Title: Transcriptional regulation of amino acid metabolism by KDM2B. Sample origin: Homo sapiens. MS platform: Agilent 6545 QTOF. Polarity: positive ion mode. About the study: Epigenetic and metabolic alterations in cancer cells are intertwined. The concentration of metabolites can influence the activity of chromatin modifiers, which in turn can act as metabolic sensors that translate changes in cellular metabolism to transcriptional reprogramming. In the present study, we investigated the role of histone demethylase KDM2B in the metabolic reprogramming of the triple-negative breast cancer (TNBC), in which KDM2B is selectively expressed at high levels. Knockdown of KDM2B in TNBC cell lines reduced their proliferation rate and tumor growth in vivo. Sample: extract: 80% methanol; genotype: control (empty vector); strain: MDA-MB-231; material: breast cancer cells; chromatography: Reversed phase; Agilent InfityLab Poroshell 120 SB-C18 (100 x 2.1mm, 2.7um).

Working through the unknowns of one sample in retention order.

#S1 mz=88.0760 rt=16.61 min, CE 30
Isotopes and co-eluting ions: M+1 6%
55.055;0.02 | 60.082;0.01 <C3H10N+ (CO lost)> | 70.066;0.22 <C4H8N+ (H2O lost)> | 72.999;0.02 | 88.076;1.00 <C4H10NO+ (precursor)>
Which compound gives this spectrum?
Composition C4H10NO+; not identified further.
Structure candidates, most likely first: Diethanolamine, OCCNCCO as [M+H-H2O]+, p=28%; 1,2-dimethylaziridin-2-ol, CN1CC1(C)O as [M+H]+, p=5%; 2-(1-Aziridinyl)ethanol, OCCN1CC1 as [M+H]+, p=4%; none of these, p=63%

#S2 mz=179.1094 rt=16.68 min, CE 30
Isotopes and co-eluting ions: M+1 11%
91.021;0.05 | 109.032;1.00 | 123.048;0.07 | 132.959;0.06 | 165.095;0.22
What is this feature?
Tentative formulas, best first: C8H19O2S+, score 0.79. Top candidate: [M+H]+ of C8H18O2S. Assuming C8H19O2S+: assigned ions: 165.095 C7H17O2S+, 123.048 C4H11O2S+, 109.032 C3H9O2S+, 91.021 C3H7OS+. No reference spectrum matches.

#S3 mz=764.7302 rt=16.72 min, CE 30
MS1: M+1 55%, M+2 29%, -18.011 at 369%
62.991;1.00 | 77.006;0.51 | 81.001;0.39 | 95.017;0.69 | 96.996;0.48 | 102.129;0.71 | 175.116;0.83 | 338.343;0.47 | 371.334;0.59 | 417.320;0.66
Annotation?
Small ions: 102.129 C6H16N+. No confident formula. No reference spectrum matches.

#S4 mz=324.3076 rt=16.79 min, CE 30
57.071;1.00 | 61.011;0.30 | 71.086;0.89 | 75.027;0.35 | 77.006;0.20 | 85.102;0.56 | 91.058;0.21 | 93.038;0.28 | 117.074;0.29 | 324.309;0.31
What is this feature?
Small ions: 85.102 C6H13+, 71.086 C5H11+. No confident formula. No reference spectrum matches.

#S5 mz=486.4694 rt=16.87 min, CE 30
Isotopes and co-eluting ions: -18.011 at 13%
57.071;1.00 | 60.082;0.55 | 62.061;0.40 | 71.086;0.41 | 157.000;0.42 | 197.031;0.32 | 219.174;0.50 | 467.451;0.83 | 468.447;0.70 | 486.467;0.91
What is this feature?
Small ions: 71.086 C5H11+. No confident formula. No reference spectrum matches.

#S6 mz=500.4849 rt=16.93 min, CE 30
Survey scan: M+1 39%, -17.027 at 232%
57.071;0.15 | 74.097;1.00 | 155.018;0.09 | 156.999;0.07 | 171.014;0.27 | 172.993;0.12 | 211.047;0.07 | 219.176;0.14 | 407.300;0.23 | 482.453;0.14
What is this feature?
Small ions: 74.097 C4H12N+. No confident formula. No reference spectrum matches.

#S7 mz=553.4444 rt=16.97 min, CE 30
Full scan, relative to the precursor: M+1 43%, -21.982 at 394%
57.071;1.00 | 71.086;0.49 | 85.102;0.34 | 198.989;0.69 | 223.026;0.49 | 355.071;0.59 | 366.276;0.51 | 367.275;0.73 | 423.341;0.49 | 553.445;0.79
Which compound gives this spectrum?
Small ions: 85.102 C6H13+, 71.086 C5H11+. No confident formula. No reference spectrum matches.

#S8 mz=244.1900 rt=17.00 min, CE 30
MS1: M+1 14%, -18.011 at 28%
81.071;0.17 <C6H9+ (C7H17NO3 lost)> | 83.086;0.18 <C6H11+ (C7H15NO3 lost)> | 95.086;0.17 <C7H11+ (C6H15NO3 lost)> | 97.102;0.17 <C7H13+ (C6H13NO3 lost)> | 121.101;0.11 <C9H13+ (C4H13NO3 lost)> | 163.148;0.31 <C12H19+ (CH7NO3 lost)> | 180.175;0.30 <C12H22N+ (CH2O2 + H2O lost)> | 181.158;0.20 | 198.185;0.10 | 226.180;1.00
What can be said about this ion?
Ion C13H26NO3+, likely [M+H]+ of C13H25NO3; structure open.
Structure candidates for C13H25NO3 [M+H]+, most likely first: 13-amino-13-oxotridecanoic acid, NC(=O)CCCCCCCCCCCC(=O)O (in silico), p=21%; none of these, p=79%

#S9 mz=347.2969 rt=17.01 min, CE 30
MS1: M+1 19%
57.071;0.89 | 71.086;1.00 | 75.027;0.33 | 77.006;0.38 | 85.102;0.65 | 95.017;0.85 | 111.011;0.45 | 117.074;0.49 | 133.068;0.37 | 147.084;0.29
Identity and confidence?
Small ions: 85.102 C6H13+, 71.086 C5H11+. No confident formula. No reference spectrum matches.

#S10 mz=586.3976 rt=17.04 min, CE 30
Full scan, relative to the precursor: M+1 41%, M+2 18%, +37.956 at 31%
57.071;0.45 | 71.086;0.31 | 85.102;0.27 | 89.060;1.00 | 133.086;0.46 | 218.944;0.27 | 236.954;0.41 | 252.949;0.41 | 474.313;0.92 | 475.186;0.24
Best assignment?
Small ions: 133.086 C6H13O3+, 89.060 C4H9O2+, 85.102 C6H13+, 71.086 C5H11+. Tentative formulas, best first: C28H62NO7P2+, score 0.09. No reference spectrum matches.

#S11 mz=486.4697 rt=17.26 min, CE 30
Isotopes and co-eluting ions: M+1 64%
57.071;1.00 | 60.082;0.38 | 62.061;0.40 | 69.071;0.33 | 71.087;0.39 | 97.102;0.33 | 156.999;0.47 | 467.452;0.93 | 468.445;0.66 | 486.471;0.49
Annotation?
Small ions: 97.102 C7H13+. No confident formula. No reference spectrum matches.

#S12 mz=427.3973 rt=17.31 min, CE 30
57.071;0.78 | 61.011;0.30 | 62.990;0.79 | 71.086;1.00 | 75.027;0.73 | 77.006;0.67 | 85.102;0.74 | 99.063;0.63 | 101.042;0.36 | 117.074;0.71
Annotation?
Small ions: 85.102 C6H13+. No confident formula. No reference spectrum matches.

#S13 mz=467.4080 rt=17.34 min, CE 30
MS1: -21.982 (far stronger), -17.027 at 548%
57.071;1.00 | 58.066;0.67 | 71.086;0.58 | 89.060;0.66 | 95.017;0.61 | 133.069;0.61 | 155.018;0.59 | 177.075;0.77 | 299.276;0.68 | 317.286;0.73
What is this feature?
Small ions: 89.060 C4H9O2+, 71.086 C5H11+. No confident formula. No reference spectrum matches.

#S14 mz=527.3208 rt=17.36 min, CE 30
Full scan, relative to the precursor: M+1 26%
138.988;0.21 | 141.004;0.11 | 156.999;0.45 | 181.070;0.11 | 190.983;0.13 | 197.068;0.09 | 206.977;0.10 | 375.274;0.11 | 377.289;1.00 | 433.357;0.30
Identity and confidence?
Tentative formulas, best first: C23H52N4O3PS2+, score 0.17. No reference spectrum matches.

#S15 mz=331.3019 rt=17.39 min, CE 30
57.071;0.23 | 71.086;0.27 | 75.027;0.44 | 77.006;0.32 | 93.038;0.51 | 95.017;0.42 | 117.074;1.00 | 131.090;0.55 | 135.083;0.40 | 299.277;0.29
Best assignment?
Mass differences fit CH4O to 299.277. No confident formula. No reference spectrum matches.

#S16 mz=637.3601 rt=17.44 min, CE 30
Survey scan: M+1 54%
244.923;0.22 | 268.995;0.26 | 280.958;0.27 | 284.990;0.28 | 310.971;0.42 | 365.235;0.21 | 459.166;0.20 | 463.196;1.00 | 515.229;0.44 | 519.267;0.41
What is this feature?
No confident formula. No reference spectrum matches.

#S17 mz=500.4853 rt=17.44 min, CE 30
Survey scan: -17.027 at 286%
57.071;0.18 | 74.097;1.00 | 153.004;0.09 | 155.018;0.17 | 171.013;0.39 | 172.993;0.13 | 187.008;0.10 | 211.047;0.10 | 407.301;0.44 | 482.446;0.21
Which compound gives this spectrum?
Small ions: 74.097 C4H12N+. No confident formula. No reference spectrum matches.

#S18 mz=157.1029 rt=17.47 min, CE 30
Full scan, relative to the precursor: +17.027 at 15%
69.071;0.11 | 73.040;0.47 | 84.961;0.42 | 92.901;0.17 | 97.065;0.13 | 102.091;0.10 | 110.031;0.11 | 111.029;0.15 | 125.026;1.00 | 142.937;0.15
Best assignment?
No confident formula. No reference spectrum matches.

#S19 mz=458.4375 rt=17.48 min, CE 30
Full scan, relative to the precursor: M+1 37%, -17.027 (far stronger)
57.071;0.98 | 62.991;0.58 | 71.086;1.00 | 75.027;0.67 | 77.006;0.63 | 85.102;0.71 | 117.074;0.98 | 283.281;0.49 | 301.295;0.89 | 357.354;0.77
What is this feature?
Small ions: 85.102 C6H13+, 71.086 C5H11+. No confident formula. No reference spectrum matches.

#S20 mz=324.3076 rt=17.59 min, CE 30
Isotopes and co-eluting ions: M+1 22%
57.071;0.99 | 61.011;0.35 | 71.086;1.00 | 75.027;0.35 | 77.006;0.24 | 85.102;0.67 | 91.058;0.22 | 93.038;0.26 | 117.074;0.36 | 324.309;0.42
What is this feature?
Small ions: 85.102 C6H13+, 71.086 C5H11+. No confident formula. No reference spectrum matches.

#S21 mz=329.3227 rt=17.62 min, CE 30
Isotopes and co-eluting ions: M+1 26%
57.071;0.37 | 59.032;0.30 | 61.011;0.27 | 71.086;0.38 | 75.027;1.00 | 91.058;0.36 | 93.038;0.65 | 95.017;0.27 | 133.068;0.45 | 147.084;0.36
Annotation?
Small ions: 71.086 C5H11+. No confident formula. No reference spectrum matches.

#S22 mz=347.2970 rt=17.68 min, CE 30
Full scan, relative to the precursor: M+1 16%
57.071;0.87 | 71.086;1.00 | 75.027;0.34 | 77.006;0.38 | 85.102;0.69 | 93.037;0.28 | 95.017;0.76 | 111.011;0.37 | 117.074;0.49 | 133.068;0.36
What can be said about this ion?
Small ions: 85.102 C6H13+, 71.086 C5H11+. No confident formula. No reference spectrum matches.

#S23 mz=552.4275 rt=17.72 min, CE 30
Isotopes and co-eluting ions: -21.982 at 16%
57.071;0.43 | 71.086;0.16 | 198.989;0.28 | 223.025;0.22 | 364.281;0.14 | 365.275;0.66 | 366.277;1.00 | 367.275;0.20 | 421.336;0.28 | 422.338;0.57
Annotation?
Small ions: 71.086 C5H11+. No confident formula. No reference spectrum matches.

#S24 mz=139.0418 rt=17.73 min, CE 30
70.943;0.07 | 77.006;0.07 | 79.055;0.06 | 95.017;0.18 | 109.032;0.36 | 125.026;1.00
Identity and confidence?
Mass differences fit CH2O to 109.032. No confident formula. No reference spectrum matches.

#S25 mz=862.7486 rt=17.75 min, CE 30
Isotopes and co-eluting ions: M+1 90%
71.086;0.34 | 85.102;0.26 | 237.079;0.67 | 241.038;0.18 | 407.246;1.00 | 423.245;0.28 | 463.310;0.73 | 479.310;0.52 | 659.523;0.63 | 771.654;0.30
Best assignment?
Small ions: 85.102 C6H13+, 71.086 C5H11+. No confident formula. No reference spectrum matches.

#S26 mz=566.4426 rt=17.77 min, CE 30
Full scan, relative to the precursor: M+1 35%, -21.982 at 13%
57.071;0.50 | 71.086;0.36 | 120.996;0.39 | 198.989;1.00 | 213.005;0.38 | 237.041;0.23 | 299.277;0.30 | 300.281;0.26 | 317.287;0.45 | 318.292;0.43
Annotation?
No confident formula. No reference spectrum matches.

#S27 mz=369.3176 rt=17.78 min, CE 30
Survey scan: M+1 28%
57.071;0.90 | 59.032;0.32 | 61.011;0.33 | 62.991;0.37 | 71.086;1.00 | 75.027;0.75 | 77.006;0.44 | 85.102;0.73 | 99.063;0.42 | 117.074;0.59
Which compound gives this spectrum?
Small ions: 85.102 C6H13+, 71.086 C5H11+. No confident formula. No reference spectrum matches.

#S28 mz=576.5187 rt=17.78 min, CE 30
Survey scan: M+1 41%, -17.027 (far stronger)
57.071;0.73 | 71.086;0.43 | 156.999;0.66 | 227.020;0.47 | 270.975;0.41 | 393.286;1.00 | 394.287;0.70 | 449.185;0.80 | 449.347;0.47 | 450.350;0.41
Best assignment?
Small ions: 71.086 C5H11+. No confident formula. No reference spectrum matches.

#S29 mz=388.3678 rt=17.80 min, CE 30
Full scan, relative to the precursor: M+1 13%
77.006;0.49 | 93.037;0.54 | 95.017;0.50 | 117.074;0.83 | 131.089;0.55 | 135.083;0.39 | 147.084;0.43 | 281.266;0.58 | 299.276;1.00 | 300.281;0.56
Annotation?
No confident formula. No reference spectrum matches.

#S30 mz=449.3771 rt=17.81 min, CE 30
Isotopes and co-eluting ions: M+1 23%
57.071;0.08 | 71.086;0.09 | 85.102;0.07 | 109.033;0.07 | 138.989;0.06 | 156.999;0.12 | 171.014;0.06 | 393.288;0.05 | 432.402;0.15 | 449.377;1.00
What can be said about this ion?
Small ions: 85.102 C6H13+. No confident formula. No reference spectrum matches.

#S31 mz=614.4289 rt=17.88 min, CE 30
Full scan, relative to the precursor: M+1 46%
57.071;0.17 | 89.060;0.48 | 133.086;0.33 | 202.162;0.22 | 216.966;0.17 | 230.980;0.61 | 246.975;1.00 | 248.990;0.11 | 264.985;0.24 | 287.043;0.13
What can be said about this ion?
Small ions: 133.086 C6H13O3+, 89.060 C4H9O2+. No confident formula. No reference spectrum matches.

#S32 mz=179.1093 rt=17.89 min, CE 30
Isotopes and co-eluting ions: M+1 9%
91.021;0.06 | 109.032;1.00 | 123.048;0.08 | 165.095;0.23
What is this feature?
Tentative formulas, best first: C8H19O2S+, score 0.51. Top candidate: [M+H]+ of C8H18O2S. Assuming C8H19O2S+: main product ions: 165.095 C7H17O2S+, 123.048 C4H11O2S+, 109.032 C3H9O2S+, 91.021 C3H7OS+. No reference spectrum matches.

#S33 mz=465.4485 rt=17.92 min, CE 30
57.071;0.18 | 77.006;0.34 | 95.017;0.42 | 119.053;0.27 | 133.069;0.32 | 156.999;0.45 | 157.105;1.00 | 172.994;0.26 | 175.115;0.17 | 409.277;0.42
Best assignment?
No confident formula. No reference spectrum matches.

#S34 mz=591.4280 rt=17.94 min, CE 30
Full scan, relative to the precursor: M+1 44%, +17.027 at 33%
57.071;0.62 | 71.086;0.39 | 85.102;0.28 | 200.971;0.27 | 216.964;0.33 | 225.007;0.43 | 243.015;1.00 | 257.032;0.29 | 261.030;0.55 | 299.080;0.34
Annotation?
Small ions: 85.102 C6H13+. No confident formula. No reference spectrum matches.
